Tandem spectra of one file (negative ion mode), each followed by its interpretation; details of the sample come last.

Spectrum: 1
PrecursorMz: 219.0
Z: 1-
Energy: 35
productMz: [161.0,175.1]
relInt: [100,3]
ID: Tentative composition C8H5Cl2O3-. This scan alone may not settle the call. Eluted at 15.0 min.

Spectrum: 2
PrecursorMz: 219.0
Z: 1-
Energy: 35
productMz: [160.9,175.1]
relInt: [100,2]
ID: Composition C8H5Cl2O3-; not identified further. This scan alone may not settle the call. Eluted at 15.0 min.

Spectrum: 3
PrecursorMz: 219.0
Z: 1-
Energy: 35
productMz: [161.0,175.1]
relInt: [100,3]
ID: Tentative composition C8H5Cl2O3-. This scan alone may not settle the call. Eluted at 15.1 min.

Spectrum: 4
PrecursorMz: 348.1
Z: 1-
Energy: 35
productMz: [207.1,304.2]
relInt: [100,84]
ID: Tentatively Ampicillin, CC1(C)SC2C(NC(=O)C(N)c3ccccc3)C(=O)N2C1C(=O)O or a related isomer (C16H19N3O4S, [M-H]-). This scan alone may not settle the call. Eluted at 15.1 min.
Structure candidates for C16H19N3O4S [M-H]-, most likely first: Ampicillin, CC1(C)SC2C(NC(=O)C(N)c3ccccc3)C(=O)N2C1C(=O)O: 54% | Penicillin T, CC1(C)SC2C(NC(=O)Cc3ccc(N)cc3)C(=O)N2C1C(=O)O: 3% | other: 43%

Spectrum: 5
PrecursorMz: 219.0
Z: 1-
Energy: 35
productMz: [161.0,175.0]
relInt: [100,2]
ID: Composition C8H5Cl2O3-; not identified further. Eluted at 15.2 min.

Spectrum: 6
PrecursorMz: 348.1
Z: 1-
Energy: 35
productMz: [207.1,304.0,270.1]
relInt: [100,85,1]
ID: Tentatively Ampicillin, CC1(C)SC2C(NC(=O)C(N)c3ccccc3)C(=O)N2C1C(=O)O or a related isomer (C16H19N3O4S, [M-H]-). This scan alone may not settle the call. Eluted at 15.0 min.
Structure candidates for C16H19N3O4S [M-H]-, most likely first: Ampicillin, CC1(C)SC2C(NC(=O)C(N)c3ccccc3)C(=O)N2C1C(=O)O: 54% | Penicillin T, CC1(C)SC2C(NC(=O)Cc3ccc(N)cc3)C(=O)N2C1C(=O)O: 3% | other: 43%

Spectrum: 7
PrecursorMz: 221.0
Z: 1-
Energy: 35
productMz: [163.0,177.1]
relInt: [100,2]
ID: Composition C8H5Cl2O3-; not identified further. The selected precursor is its M+2 isotope peak. Eluted at 15.1 min.

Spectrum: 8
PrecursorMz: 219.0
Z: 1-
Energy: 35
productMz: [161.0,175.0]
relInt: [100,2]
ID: Composition C8H5Cl2O3-; not identified further. Eluted at 15.2 min.

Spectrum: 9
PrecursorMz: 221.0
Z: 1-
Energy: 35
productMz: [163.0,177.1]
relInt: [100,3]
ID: Likely inorganic or metal-containing ion. This scan alone may not settle the call. Eluted at 15.1 min.

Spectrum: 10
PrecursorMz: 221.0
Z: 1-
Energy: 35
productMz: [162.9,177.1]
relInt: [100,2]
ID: [M-H]- of C8H6Cl2O3; best candidate, uncertain: 2,4-Dichlorophenoxyacetic acid, O=C(O)COc1ccc(Cl)cc1Cl. Likely class: Benzene and substituted derivatives. The selected precursor is its M+2 isotope peak. Eluted at 15.0 min.

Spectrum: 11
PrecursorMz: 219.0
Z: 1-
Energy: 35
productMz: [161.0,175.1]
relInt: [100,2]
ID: Tentative composition C8H5Cl2O3-. Eluted at 15.0 min.

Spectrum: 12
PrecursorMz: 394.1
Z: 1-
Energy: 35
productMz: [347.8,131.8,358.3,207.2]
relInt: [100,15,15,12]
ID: Tentative composition C17H20N3O6S-. This ion alone may not settle the call. Eluted at 14.9 min.

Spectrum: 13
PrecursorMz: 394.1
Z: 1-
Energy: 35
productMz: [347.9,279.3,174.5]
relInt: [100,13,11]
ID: Tentative composition C17H20N3O6S-. This ion alone may not settle the call. Eluted at 14.9 min.

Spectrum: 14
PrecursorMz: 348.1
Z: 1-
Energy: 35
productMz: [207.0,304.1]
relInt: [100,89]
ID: Tentatively Ampicillin, CC1(C)SC2C(NC(=O)C(N)c3ccccc3)C(=O)N2C1C(=O)O or a related isomer (C16H19N3O4S, [M-H]-). This scan alone may not settle the call. Eluted at 14.9 min.
Structure candidates for C16H19N3O4S [M-H]-, most likely first: Ampicillin, CC1(C)SC2C(NC(=O)C(N)c3ccccc3)C(=O)N2C1C(=O)O: 54% | Penicillin T, CC1(C)SC2C(NC(=O)Cc3ccc(N)cc3)C(=O)N2C1C(=O)O: 3% | other: 43%

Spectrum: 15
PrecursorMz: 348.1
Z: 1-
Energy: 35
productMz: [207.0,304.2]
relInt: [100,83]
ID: Tentatively Ampicillin, CC1(C)SC2C(NC(=O)C(N)c3ccccc3)C(=O)N2C1C(=O)O or a related isomer (C16H19N3O4S, [M-H]-). This scan alone may not settle the call. Eluted at 15.1 min.
Structure candidates for C16H19N3O4S [M-H]-, most likely first: Ampicillin, CC1(C)SC2C(NC(=O)C(N)c3ccccc3)C(=O)N2C1C(=O)O: 54% | Penicillin T, CC1(C)SC2C(NC(=O)Cc3ccc(N)cc3)C(=O)N2C1C(=O)O: 3% | other: 43%

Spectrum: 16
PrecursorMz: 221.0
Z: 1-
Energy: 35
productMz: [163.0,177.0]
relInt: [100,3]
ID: Tentative composition C8H5Cl2O3-. The selected precursor is its M+2 isotope peak. Eluted at 15.0 min.

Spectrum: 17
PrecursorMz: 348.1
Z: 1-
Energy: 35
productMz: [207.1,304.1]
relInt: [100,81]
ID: Tentatively Ampicillin, CC1(C)SC2C(NC(=O)C(N)c3ccccc3)C(=O)N2C1C(=O)O or a related isomer (C16H19N3O4S, [M-H]-). This scan alone may not settle the call. Eluted at 14.9 min.
Structure candidates for C16H19N3O4S [M-H]-, most likely first: Ampicillin, CC1(C)SC2C(NC(=O)C(N)c3ccccc3)C(=O)N2C1C(=O)O: 54% | Penicillin T, CC1(C)SC2C(NC(=O)Cc3ccc(N)cc3)C(=O)N2C1C(=O)O: 3% | other: 43%

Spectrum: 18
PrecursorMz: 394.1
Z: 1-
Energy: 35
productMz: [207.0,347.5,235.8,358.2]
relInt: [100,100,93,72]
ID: Tentative composition C17H20N3O6S-. This ion alone may not settle the call. Eluted at 15.1 min.

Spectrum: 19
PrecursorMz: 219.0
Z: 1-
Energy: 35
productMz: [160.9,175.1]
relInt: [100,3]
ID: Tentative composition C8H5Cl2O3-. Eluted at 15.0 min.

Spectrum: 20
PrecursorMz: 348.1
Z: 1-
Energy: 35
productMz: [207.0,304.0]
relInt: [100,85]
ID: Tentatively Ampicillin, CC1(C)SC2C(NC(=O)C(N)c3ccccc3)C(=O)N2C1C(=O)O or a related isomer (C16H19N3O4S, [M-H]-). This scan alone may not settle the call. Eluted at 15.1 min.
Structure candidates for C16H19N3O4S [M-H]-, most likely first: Ampicillin, CC1(C)SC2C(NC(=O)C(N)c3ccccc3)C(=O)N2C1C(=O)O: 54% | Penicillin T, CC1(C)SC2C(NC(=O)Cc3ccc(N)cc3)C(=O)N2C1C(=O)O: 3% | other: 43%

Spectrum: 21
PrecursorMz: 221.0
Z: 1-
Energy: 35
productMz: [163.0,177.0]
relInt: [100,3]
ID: Likely inorganic or metal-containing ion. This scan alone may not settle the call. Eluted at 15.1 min.

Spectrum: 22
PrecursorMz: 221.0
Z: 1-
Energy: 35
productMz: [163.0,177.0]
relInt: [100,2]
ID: Composition C8H5Cl2O3-; not identified further. The selected precursor is its M+2 isotope peak. Eluted at 14.9 min.

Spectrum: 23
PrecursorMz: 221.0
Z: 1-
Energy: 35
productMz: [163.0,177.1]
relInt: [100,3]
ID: Composition C8H5Cl2O3-; not identified further. The selected precursor is its M+2 isotope peak. Eluted at 14.9 min.

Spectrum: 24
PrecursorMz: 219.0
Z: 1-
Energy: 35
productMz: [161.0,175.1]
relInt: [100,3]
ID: Tentative composition C8H5Cl2O3-. This scan alone may not settle the call. Eluted at 14.9 min.

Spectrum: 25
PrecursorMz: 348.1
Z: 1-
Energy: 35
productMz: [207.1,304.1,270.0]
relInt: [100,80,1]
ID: Tentatively Ampicillin, CC1(C)SC2C(NC(=O)C(N)c3ccccc3)C(=O)N2C1C(=O)O or a related isomer (C16H19N3O4S, [M-H]-). Eluted at 15.0 min.
Structure candidates for C16H19N3O4S [M-H]-, most likely first: Ampicillin, CC1(C)SC2C(NC(=O)C(N)c3ccccc3)C(=O)N2C1C(=O)O: 49% | Penicillin T, CC1(C)SC2C(NC(=O)Cc3ccc(N)cc3)C(=O)N2C1C(=O)O: 4% | other: 47%

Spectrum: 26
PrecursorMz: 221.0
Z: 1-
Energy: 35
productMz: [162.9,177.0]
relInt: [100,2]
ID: Composition C8H5Cl2O3-; not identified further. The selected precursor is its M+2 isotope peak. Eluted at 15.2 min.

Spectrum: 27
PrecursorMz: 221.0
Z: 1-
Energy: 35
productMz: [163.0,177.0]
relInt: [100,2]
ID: Tentative composition C8H5Cl2O3-. The selected precursor is its M+2 isotope peak. Eluted at 15.0 min.

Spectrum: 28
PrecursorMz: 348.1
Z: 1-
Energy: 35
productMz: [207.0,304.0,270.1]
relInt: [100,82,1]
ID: Tentatively Ampicillin, CC1(C)SC2C(NC(=O)C(N)c3ccccc3)C(=O)N2C1C(=O)O or a related isomer (C16H19N3O4S, [M-H]-). This scan alone may not settle the call. Eluted at 15.0 min.
Structure candidates for C16H19N3O4S [M-H]-, most likely first: Ampicillin, CC1(C)SC2C(NC(=O)C(N)c3ccccc3)C(=O)N2C1C(=O)O: 54% | Penicillin T, CC1(C)SC2C(NC(=O)Cc3ccc(N)cc3)C(=O)N2C1C(=O)O: 3% | other: 43%

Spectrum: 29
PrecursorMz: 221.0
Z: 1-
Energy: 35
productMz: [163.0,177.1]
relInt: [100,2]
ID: Tentatively 2,4-Dichlorophenoxyacetic acid, O=C(O)COc1ccc(Cl)cc1Cl or a related isomer (C8H6Cl2O3, [M-H]-). The selected precursor is its M+2 isotope peak. Eluted at 14.9 min.

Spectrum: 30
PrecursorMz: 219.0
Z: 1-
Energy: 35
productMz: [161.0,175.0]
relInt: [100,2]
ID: Tentative composition C8H5Cl2O3-. Eluted at 14.9 min.

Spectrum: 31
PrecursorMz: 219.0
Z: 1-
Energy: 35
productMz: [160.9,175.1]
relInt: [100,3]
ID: Tentative composition C8H5Cl2O3-. Eluted at 15.1 min.

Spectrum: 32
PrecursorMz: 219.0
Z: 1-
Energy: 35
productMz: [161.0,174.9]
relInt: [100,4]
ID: Composition C8H5Cl2O3-; not identified further. This scan alone may not settle the call. Eluted at 15.1 min.

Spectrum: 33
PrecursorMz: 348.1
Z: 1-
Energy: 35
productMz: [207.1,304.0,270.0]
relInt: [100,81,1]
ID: Tentative composition C16H18N3O4S-. This scan alone may not settle the call. Eluted at 14.9 min.

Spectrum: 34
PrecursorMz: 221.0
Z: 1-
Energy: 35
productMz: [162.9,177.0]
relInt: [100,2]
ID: Tentative composition C8H5Cl2O3-. The selected precursor is its M+2 isotope peak. Eluted at 15.0 min.

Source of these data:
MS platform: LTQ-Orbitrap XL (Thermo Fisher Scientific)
Sample: a blank or control run
Project: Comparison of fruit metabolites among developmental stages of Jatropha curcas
